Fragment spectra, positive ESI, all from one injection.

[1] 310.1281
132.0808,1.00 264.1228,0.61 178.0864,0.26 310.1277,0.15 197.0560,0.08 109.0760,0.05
Neutral losses: CH2O2 to 264.1228, C5H8O4 to 178.0864. Low-mass fragments fit 132.0808 C9H10N+. RT 5.9 min.

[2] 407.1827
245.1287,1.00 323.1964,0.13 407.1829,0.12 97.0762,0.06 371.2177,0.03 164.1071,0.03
Ion formula probably C20H27N2O7+. This ion alone may not settle the call. RT 5.9 min.
Fragment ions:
  407.1829: C20H27N2O7+ (precursor)
  323.1964: C17H27N2O4+ (C3O3 lost)
  245.1287: C14H17N2O2+
  97.0762: C5H9N2+

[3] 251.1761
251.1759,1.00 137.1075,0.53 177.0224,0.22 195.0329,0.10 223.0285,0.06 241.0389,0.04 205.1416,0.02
Ion formula probably C14H23N2O2+. RT 5.9 min.
Fragment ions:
  251.1759: C14H23N2O2+ (precursor)
  137.1075: C8H13N2+

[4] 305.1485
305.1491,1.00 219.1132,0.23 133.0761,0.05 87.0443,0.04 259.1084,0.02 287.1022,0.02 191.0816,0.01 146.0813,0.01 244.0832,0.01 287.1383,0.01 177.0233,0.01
Ranked ion formulas (unconfirmed): C16H21N2O4+, score 0.57. The first would be C16H20N2O4 as [M+H]+. If C16H21N2O4+: fragments: 259.1084 C14H15N2O3+, 219.1132 C12H15N2O2+, 133.0761 C8H9N2+, 87.0443 C4H7O2+. RT 6.0 min.

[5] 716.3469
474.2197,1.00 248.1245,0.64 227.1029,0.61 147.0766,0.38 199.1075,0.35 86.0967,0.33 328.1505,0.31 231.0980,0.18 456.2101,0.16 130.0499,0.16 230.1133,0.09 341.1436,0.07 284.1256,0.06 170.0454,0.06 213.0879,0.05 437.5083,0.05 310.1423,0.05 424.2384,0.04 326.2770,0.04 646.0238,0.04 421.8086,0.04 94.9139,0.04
Ion formula probably C30H50N7O13+. RT 6.0 min.
Fragment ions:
  424.2384: C16H34N5O8+
  230.1133: C9H16N3O4+
  199.1075: C9H15N2O3+
  147.0766: C5H11N2O3+
  130.0499: C5H8NO3+
  86.0967: C5H12N+

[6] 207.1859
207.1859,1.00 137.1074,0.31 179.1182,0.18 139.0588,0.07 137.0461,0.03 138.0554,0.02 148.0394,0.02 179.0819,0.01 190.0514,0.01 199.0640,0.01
Ion formula probably C13H23N2+. RT 6.0 min.
Fragment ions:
  207.1859: C13H23N2+ (precursor)
  137.1074: C8H13N2+ (C5H10 lost)

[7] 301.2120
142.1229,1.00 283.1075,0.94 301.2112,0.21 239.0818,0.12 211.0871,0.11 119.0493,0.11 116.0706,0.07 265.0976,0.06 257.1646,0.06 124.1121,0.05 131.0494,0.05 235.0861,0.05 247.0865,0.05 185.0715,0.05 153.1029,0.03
C15H29N2O4+; most likely C15H28N2O4 as [M+H]+. No structure assigned. RT 6.1 min.

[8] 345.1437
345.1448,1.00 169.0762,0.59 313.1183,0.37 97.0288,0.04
C18H21N2O5+; most likely C18H20N2O5 as [M+H]+. No structure assigned. RT 6.1 min.
Fragment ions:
  345.1448: C18H21N2O5+ (precursor)
  313.1183: C17H17N2O4+ (CH4O lost)
  169.0762: C11H9N2+
  97.0288: C5H5O2+

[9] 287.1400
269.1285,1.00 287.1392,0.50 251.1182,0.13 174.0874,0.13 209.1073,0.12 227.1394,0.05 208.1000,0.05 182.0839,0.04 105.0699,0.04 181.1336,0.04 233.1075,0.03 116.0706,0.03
Ion formula probably C16H19N2O3+. RT 6.1 min.
Fragment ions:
  287.1392: C16H19N2O3+ (precursor)
  269.1285: C16H17N2O2+ (H2O lost)
  251.1182: C16H15N2O+ (2 H2O lost)
  209.1073: C14H13N2+ (C2H6O3 lost)
Candidates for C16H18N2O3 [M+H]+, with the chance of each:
  OCC(O)C(O)CCc1nccc2c1[nH]c1ccccc12 (in silico), p=0.12
  Epiisopiloturine, Cn1cnc(CC2COC(=O)C2C(O)c2ccccc2)c1, p=0.05
  Pilosine, Cn1cncc1CC1COC(=O)C1C(O)c1ccccc1, p=0.04
  other, p=0.79

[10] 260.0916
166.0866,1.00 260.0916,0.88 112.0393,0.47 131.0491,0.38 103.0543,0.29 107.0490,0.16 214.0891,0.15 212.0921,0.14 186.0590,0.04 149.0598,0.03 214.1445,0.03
Ion formula probably C14H14NO4+. RT 6.2 min.
Fragment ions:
  260.0916: C14H14NO4+ (precursor)
  131.0491: C9H7O+
  112.0393: C5H6NO2+
  107.0490: C7H7O+
  103.0543: C8H7+

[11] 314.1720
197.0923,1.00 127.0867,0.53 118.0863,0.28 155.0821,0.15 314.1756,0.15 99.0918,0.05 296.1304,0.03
Ranked ion formulas (unconfirmed): C14H24N3O5+, score 0.89. The first would be C14H23N3O5 as [M+H]+. If C14H24N3O5+: peaks explained: 197.0923 C9H13N2O3+, 155.0821 C7H11N2O2+, 127.0867 C6H11N2O+, 118.0863 C5H12NO2+, 99.0918 C5H11N2+. RT 6.2 min.

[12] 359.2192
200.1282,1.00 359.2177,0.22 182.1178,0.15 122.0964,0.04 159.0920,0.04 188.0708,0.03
C17H31N2O6+; most likely C17H30N2O6 as [M+H]+. No structure assigned. This scan alone may not settle the call. RT 6.3 min.
Fragment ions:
  359.2177: C17H31N2O6+ (precursor)
  200.1282: C10H18NO3+
  182.1178: C10H16NO2+

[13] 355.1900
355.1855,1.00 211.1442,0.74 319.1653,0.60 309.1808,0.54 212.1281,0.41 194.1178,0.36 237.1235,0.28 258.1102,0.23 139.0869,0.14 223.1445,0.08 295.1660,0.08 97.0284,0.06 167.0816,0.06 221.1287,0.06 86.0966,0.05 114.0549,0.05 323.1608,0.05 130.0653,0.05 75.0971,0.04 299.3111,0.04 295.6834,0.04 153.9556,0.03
C17H27N2O6+; most likely C17H26N2O6 as [M+H]+. No structure assigned. RT 6.3 min.
Fragment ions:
  355.1855: C17H27N2O6+ (precursor)
  323.1608: C16H23N2O5+ (CH4O lost)
  319.1653: C17H23N2O4+ (2 H2O lost)
  309.1808: C16H25N2O4+ (CH2O2 lost)
  295.1660: C15H23N2O4+ (C2H4O2 lost)
  258.1102: C12H18O6+•
  237.1235: C12H17N2O3+
  223.1445: C12H19N2O2+
  221.1287: C12H17N2O2+
  212.1281: C11H18NO3+
  211.1442: C11H19N2O2+
  194.1178: C11H16NO2+
  167.0816: C8H11N2O2+
  139.0869: C7H11N2O+
  130.0653: C9H8N+
  114.0549: C5H8NO2+
  97.0284: C5H5O2+
  86.0966: C5H12N+
Candidates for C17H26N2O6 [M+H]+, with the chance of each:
  CC(C)CC1C(=O)N2CCCC2C2(O)OC(C(=O)O)(C(C)C)C(=O)N12, p=0.26
  other, p=0.74

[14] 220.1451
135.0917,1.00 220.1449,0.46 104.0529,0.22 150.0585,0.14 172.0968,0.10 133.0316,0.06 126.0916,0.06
Ion formula probably C12H18N3O+. RT 6.4 min.
Fragment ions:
  220.1449: C12H18N3O+ (precursor)
  135.0917: C8H11N2+ (C4H7NO lost)
  126.0916: C7H12NO+ (C5H6N2 lost)
Candidates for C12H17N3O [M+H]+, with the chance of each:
  Cn1ncc2c1CCCC2NC(=O)C1CC1, p=0.18
  other, p=0.82

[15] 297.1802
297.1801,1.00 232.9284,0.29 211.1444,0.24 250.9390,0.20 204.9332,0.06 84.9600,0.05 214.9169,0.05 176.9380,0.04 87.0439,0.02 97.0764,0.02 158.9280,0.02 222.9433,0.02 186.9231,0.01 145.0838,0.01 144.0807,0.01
Reads as inorganic or metal-containing ion. RT 6.4 min.

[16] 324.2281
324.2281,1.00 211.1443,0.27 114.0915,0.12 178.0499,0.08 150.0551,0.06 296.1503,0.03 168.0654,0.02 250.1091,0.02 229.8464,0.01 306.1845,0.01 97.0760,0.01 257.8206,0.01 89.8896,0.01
Ion formula probably C17H30N3O3+. RT 6.5 min.
Fragment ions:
  324.2281: C17H30N3O3+ (precursor)
  211.1443: C11H19N2O2+
  178.0499: C9H8NO3+
  168.0654: C8H10NO3+
  150.0551: C8H8NO2+
  114.0915: C6H12NO+
  97.0760: C5H9N2+

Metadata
Organism or sample type: Fusarium culmorum and Serratia plymuthica
Mass spectrometer: Q-Exactive
Preparation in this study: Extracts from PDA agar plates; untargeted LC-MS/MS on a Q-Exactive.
Treatment: co-culture interaction zone
Medium: PDA agar
Dataset: Fusarium - Serratia Interaction
